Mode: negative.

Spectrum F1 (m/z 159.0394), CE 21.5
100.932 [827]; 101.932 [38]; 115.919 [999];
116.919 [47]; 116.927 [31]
Likely inorganic or metal-containing ion. The spectrum may be mixed. Eluted at 13.6 min.

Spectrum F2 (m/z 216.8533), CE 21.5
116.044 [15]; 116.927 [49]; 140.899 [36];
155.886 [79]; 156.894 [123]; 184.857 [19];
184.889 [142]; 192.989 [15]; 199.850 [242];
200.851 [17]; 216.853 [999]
Likely inorganic or metal-containing ion. Eluted at 13.6 min.

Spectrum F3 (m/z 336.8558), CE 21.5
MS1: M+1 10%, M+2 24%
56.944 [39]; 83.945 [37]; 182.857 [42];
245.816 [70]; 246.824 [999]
Likely inorganic or metal-containing ion. Eluted at 13.6 min.

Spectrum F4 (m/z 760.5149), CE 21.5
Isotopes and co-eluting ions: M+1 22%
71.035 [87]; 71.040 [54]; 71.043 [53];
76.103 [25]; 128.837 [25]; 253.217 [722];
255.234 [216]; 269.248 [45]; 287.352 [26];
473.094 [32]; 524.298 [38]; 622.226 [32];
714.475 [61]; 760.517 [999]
The ion is C40H75NO10P-. Class: Glycerophospholipids. Eluted at 13.6 min.
Annotated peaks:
- 760.517: C40H75NO10P- (precursor)
- 524.298: C24H47NO9P-
- 269.248: C17H33O2-
- 255.234: C16H31O2-
- 253.217: C16H29O2-

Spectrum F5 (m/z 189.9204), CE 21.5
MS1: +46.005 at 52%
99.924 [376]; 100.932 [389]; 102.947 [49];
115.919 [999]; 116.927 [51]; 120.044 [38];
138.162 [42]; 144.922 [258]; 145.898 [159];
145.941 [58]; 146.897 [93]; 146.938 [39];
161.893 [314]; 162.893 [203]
Likely inorganic or metal-containing ion. Eluted at 13.6 min.

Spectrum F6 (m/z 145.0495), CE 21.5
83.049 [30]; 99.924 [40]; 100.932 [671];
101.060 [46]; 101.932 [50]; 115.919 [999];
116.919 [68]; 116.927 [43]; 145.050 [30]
Likely inorganic or metal-containing ion. The spectrum may be mixed. Eluted at 13.6 min.

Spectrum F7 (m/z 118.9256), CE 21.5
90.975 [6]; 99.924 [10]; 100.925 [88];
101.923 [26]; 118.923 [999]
Likely inorganic or metal-containing ion. The spectrum may be mixed. Eluted at 13.6 min.

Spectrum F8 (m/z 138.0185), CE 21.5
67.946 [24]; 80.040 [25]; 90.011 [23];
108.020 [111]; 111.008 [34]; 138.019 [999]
Likely inorganic or metal-containing ion. A better scan would help confirm this. Eluted at 13.6 min.

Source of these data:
Source: Solanum lycopersicum
MS platform: Thermo Q Exactive Plus Orbitrap
Run details: strain: Moneymaker; method: C30 reversed phase, negative mode; material: roots; treatment: control (no waterlogging); extract: isopropanol/chloroform/methanol lipid extraction
Title: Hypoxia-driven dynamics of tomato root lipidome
